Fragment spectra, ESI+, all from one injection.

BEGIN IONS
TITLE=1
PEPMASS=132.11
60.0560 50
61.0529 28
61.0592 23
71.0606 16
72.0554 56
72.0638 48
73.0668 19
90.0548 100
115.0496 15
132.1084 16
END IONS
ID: Fragments with one fitting formula: 72.0554 C2H6N3+. Formula: undetermined. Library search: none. Elutes at 12.6 min.

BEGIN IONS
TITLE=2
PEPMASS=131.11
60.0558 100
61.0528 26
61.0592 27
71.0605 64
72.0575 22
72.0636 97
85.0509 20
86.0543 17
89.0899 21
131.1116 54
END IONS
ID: Formula: undetermined. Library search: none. Elutes at 12.6 min.

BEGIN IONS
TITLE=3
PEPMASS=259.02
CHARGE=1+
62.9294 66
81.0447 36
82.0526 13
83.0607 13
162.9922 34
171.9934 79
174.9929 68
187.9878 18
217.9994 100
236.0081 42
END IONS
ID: Formula: undetermined. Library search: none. Elutes at 12.6 min.

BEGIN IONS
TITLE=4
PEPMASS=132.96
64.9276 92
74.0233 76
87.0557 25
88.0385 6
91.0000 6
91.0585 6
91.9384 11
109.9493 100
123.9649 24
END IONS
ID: Reads as inorganic or metal-containing ion. Elutes at 12.6 min.

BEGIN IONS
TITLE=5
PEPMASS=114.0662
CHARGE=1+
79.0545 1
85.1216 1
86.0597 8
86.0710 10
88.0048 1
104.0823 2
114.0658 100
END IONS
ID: Fragments with one fitting formula: 86.0710 C3H8N3+, 86.0597 C4H8NO+. Formula: undetermined. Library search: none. Elutes at 12.6 min.

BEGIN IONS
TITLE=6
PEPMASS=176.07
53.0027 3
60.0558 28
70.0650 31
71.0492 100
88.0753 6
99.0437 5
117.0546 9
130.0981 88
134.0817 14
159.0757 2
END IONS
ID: Fragments with one fitting formula: 71.0492 C4H7O+, 70.0650 C4H8N+. Possible markers: 70.0650 (proline immonium). Formula: undetermined. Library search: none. Elutes at 12.6 min.

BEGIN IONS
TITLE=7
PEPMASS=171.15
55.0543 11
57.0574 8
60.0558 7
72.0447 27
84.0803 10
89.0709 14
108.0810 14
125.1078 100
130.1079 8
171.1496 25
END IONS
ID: Fragments with one fitting formula: 125.1078 C7H13N2+, 89.0709 C3H9N2O+, 72.0447 C3H6NO+, 55.0543 C4H7+. Formula: undetermined. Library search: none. Elutes at 12.6 min.

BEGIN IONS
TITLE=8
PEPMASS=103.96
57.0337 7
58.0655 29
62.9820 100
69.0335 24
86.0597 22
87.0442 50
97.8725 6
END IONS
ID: Formula: undetermined. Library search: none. Elutes at 12.6 min.

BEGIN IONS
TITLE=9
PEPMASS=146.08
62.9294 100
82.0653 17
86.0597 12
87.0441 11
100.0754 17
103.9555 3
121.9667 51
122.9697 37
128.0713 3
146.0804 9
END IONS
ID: Fragments with one fitting formula: 100.0754 C5H10NO+, 87.0441 C4H7O2+, 86.0597 C4H8NO+, 82.0653 C5H8N+. Formula: undetermined. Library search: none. Elutes at 12.6 min.

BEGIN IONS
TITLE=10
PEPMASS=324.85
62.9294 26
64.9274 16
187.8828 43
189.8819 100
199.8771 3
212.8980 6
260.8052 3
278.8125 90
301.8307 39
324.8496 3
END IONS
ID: Reads as inorganic or metal-containing ion. Elutes at 12.6 min.

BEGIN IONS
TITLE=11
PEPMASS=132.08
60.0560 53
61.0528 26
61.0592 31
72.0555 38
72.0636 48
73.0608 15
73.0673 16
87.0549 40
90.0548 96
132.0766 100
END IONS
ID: Formula: undetermined. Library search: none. Elutes at 12.6 min.

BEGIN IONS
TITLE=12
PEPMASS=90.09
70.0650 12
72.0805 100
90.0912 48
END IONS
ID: Fragments with one fitting formula: 72.0805 C4H10N+. Formula: undetermined. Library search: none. Elutes at 12.7 min.

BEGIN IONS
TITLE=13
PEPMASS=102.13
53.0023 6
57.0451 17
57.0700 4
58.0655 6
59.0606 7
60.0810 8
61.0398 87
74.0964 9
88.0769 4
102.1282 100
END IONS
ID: Fragments with one fitting formula: 58.0655 C3H8N+. Formula: undetermined. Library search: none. Elutes at 12.7 min.

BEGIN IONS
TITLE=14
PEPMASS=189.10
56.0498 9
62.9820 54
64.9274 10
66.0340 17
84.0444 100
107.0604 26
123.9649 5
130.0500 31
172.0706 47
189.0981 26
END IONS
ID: Fragments with one fitting formula: 130.0500 C5H8NO3+, 107.0604 C6H7N2+, 84.0444 C4H6NO+, 66.0340 C4H4N+, 56.0498 C3H6N+. Possible markers: 84.0444 (glutamate or glutamine fragment). Formula: undetermined. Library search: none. Elutes at 12.7 min.

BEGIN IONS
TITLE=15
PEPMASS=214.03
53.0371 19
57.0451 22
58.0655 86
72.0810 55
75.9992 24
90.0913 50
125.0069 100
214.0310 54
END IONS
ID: Fragments with one fitting formula: 57.0451 C2H5N2+. Formula: undetermined. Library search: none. Elutes at 12.7 min.

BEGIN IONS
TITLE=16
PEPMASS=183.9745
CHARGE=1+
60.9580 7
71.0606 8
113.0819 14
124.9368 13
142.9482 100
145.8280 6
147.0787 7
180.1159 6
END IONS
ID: Reads as inorganic or metal-containing ion. Elutes at 12.7 min.

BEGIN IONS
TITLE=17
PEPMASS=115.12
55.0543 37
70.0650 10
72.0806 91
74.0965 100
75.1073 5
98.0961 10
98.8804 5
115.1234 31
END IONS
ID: Formula: undetermined. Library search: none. Elutes at 12.7 min.

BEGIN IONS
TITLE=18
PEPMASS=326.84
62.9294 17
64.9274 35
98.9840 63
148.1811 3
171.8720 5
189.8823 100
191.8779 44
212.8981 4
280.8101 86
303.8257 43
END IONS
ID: Reads as inorganic or metal-containing ion. Elutes at 12.7 min.

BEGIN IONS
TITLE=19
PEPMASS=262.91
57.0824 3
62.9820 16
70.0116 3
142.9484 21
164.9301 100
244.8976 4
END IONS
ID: Reads as inorganic or metal-containing ion. Elutes at 12.8 min.

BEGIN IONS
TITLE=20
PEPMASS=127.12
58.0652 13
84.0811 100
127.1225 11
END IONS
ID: Formula: undetermined. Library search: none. Elutes at 12.8 min.

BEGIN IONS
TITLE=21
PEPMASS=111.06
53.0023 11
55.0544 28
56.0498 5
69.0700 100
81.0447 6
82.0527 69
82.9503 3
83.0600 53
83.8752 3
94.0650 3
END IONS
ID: Formula: undetermined. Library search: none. Elutes at 12.8 min.

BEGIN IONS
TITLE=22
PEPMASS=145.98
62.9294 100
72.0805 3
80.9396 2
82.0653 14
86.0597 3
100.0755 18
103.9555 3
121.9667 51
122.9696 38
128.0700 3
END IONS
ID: Reads as inorganic or metal-containing ion. Elutes at 12.8 min.

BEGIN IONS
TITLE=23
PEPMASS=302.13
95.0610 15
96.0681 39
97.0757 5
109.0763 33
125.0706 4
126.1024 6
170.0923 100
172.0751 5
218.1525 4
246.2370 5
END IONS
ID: Fragments with one fitting formula: 170.0923 C7H12N3O2+, 109.0763 C6H9N2+, 97.0757 C5H9N2+. Formula: undetermined. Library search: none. Elutes at 12.8 min.

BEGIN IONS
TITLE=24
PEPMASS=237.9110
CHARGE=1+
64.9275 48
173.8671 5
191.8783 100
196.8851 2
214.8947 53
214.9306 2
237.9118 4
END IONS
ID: Reads as inorganic or metal-containing ion. Elutes at 12.8 min.

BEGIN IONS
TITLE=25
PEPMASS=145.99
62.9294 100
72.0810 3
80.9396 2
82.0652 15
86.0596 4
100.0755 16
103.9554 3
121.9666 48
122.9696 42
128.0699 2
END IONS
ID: Reads as inorganic or metal-containing ion. Elutes at 12.8 min.

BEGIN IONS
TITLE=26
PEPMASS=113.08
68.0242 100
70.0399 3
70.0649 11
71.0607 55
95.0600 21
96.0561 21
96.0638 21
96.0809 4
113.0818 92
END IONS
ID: Fragments with one fitting formula: 70.0649 C4H8N+. Formula: undetermined. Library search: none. Elutes at 12.8 min.

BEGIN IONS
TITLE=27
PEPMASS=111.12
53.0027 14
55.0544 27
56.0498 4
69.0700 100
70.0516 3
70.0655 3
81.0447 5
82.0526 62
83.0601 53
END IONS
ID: Formula: undetermined. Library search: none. Elutes at 12.8 min.

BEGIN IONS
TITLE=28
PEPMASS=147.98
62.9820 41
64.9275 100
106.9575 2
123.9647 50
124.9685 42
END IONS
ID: Reads as inorganic or metal-containing ion. Elutes at 12.8 min.

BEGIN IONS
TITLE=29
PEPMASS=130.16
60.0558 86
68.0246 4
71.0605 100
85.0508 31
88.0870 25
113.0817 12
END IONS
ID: Formula: undetermined. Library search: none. Elutes at 12.9 min.

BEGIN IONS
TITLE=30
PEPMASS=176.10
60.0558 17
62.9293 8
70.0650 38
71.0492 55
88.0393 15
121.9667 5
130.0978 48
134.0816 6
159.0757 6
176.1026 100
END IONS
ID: Formula: undetermined. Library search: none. Elutes at 12.9 min.

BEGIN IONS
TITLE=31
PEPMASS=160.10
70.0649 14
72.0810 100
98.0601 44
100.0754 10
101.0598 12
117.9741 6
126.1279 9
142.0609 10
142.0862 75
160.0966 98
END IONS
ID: Formula: undetermined. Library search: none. Elutes at 12.9 min.

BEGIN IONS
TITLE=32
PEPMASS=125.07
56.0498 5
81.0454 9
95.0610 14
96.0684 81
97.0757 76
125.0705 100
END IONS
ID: Fragments with one fitting formula: 97.0757 C5H9N2+, 56.0498 C3H6N+. Formula: undetermined. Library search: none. Elutes at 12.9 min.

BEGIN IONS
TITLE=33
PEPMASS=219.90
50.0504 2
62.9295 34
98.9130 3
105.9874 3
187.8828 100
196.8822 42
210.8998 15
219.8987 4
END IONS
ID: Reads as inorganic or metal-containing ion. Elutes at 12.9 min.

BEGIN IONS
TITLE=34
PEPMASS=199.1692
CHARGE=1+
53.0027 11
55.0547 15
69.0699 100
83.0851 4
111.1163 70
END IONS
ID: Fragments with one fitting formula: 69.0699 C5H9+, 55.0547 C4H7+. Formula: undetermined. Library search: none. Elutes at 12.9 min.

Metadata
Organism or sample type: Homo sapiens
Instrument: Q Exactive
Study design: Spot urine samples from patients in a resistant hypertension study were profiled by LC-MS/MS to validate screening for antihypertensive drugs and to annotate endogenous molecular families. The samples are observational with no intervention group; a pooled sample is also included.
Method: pHILIC, Q Exactive, positive mode MS/MS
Extract: chloroform/methanol/water (1:3:1)
Smoking: NonSmoker
Clinical group: resistant hypertension patients
Material: urine
Title: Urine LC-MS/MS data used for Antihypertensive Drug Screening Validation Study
